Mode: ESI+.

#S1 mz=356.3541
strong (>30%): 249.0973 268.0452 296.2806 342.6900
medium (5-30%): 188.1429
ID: Ion formula C22H46NO2+; adduct and structure open. Much of the strong signal is not assigned to this ion. It comes off at 1710 s.

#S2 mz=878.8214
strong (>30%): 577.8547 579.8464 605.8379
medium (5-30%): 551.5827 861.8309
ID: Best ion formula, uncertain: C55H108NO6+. A better scan would help confirm this. Much of the strong signal is not assigned to this ion. It comes off at 1721 s.

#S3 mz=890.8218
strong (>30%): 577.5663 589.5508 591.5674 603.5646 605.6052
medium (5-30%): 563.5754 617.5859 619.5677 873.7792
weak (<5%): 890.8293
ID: Ion formula C56H108NO6+; adduct and structure open. A better scan would help confirm this. It comes off at 1713 s.

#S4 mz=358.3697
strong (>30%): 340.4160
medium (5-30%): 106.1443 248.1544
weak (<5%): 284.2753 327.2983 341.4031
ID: Best ion formula, uncertain: C22H48NO2+. It comes off at 1709 s.

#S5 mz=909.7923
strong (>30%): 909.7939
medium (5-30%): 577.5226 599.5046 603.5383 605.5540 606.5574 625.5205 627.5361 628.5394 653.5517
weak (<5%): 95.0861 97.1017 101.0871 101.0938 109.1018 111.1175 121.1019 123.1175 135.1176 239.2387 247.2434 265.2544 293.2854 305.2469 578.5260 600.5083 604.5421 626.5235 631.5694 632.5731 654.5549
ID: Likely formula C57H106O6 ([M+Na]+, ion C57H106NaO6+). Estimated probability 0.88. It comes off at 1720 s.
Peak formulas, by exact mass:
- 909.7939 precursor
- 653.5517 C41H74NaO4+
- 625.5205 C39H70NaO4+
- 605.5540 C39H73O4+
- 603.5383 C39H71O4+
- 577.5226 C37H69O4+
- 293.2854 C20H37O+
- 265.2544 C18H33O+
- 239.2387 C16H31O+
- 135.1176 C10H15+
- 123.1175 C9H15+
- 121.1019 C9H13+
- 111.1175 C8H15+
- 109.1018 C8H13+
- 97.1017 C7H13+
- 95.0861 C7H11+

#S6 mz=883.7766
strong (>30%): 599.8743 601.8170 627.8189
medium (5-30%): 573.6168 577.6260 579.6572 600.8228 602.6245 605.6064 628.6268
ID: Ion formula C55H104NaO6+; adduct and structure open. A better scan would help confirm this. Much of the strong signal is not assigned to this ion. It comes off at 1722 s.

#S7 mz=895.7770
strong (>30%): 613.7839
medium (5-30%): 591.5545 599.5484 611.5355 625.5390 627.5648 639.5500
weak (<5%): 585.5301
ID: Ion formula C56H104NaO6+; adduct and structure open. A better scan would help confirm this. It comes off at 1709 s.

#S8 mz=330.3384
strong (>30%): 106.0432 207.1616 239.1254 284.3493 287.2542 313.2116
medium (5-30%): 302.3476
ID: Best ion formula, uncertain: C20H44NO2+. Much of the strong signal is not assigned to this ion. It comes off at 1708 s.

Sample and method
Sample origin: Homo sapiens
Mass spectrometer: LTQ Orbitrap Velos
Preparation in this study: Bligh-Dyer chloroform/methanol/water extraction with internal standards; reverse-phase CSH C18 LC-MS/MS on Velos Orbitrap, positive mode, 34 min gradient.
Treatment: viral protein NSP2 plasmid
Strain: HEK293T
Material: cells
Time: 48 h
Study: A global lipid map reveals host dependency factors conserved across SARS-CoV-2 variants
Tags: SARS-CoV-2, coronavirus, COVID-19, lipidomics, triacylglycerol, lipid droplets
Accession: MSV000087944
